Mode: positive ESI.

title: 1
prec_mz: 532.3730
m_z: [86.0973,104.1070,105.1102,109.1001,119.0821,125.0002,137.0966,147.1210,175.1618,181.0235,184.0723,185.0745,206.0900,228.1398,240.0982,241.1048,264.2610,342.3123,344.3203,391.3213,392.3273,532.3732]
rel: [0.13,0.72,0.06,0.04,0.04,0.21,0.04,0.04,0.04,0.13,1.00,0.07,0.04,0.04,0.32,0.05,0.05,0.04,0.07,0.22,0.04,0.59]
annotation: [null,"C5H14NO+",null,null,null,"C2H6O4P+","C9H13O+",null,null,null,null,null,null,null,"C8H19NO5P+",null,null,null,null,null,null,"C28H55NO6P+ precursor"]
Annotation: A weak lead: LPC O-20:3, C28H54NO6P, [M+H]+. Eluted at 439 s.

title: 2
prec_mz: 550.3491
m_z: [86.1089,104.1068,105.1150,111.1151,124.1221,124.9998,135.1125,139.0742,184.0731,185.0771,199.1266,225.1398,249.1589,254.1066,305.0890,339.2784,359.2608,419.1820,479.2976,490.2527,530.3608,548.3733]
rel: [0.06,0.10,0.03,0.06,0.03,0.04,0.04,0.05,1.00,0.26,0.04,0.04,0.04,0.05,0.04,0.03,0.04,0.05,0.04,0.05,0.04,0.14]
annotation: [null,"C5H14NO+",null,null,null,null,null,"C8H11O2+",null,null,null,null,null,null,null,null,null,null,null,null,null,null]
Annotation: C27H53NO8P+; most likely C27H52NO8P as [M+H]+. No structure assigned. Eluted at 434 s.

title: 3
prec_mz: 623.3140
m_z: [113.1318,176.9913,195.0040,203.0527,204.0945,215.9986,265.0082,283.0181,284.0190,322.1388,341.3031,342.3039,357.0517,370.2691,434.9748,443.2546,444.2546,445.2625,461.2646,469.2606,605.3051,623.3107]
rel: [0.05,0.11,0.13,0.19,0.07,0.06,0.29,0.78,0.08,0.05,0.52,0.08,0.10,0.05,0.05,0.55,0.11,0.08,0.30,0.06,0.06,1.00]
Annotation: Low-mass fragments fit 113.1318 C8H17+. Eluted at 429 s.

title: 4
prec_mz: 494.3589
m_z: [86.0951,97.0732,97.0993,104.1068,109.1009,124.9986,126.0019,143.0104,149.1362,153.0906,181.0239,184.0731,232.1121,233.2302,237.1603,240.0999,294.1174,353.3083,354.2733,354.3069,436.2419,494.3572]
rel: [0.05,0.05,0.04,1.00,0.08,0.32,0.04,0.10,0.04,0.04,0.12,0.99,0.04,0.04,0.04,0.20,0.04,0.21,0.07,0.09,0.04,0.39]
annotation: [null,null,null,"C5H14NO+","C8H13+","C2H6O4P+",null,"C2H8O5P+",null,null,null,null,null,null,null,"C8H19NO5P+",null,null,null,null,null,"C25H53NO6P+ precursor"]
Annotation: C25H53NO6P+; most likely C25H52NO6P as [M+H]+. No structure assigned. Eluted at 432 s.

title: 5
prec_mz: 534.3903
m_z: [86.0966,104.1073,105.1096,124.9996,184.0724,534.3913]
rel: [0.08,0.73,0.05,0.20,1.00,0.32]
annotation: ["C5H12N+","C5H14NO+",null,"C2H6O4P+",null,"C28H57NO6P+ precursor"]
Annotation: C28H57NO6P+; most likely C28H56NO6P as [M+H]+. No structure assigned. Eluted at 436 s.

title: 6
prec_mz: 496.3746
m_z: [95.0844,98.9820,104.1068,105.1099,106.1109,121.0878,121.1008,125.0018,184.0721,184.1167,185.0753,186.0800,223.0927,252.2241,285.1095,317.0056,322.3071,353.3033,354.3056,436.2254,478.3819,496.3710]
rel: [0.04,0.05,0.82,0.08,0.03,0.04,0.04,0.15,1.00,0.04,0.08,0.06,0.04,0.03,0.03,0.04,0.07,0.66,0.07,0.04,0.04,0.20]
annotation: [null,null,"C5H14NO+",null,null,null,null,null,null,null,null,null,null,null,null,null,null,"C22H41O3+",null,null,null,"C25H55NO6P+ precursor"]
Annotation: A weak lead: LPC O-17:0, C25H54NO6P, [M+H]+. Eluted at 429 s.

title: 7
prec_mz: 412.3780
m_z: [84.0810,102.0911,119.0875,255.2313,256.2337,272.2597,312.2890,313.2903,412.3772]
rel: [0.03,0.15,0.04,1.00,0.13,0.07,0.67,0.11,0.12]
annotation: [null,"C5H12NO+",null,"C16H31O2+",null,null,"C19H38NO2+",null,"C25H50NO3+ precursor"]
Annotation: C25H50NO3+; most likely C25H49NO3 as [M+H]+. No structure assigned. Eluted at 432 s.
Possible structures for C25H49NO3 [M+H]+ (probability): CCCCCCCCCCCCCC(=O)OCCN1C(C)(C)CC(O)CC1(C)C (in silico) 0.18 | other 0.82

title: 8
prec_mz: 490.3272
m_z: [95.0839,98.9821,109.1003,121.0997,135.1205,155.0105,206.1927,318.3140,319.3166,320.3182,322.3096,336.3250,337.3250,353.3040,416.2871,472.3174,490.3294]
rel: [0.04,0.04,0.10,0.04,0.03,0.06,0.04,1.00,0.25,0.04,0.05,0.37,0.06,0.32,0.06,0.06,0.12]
annotation: [null,null,"C8H13+",null,null,"C3H8O5P+",null,"C22H40N+",null,null,"C21H40NO+","C22H42NO+",null,"C22H41O3+",null,"C25H47NO5P+","C25H49NO6P+ precursor"]
Annotation: C25H49NO6P+; most likely C25H48NO6P as [M+H]+. No structure assigned. Eluted at 436 s.
Possible structures for C25H48NO6P [M+H]+ (probability): CCC=CCC=CCC=CCCCCCCCCCCNCCOP(=O)(O)OCC(O)CO (in silico) 0.06 | CCCCCCCCC=CCCCCCCCCC#COCC(O)COP(=O)(O)OCCN 0.04 | other 0.90

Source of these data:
Source: Homo sapiens
Instrument: maXis
Method: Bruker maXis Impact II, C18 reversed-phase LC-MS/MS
Material: sputum
Extract: ethyl acetate and methanol
Clinical group: cystic fibrosis
Title: Longitudinal CF Sputum Samples
Accession: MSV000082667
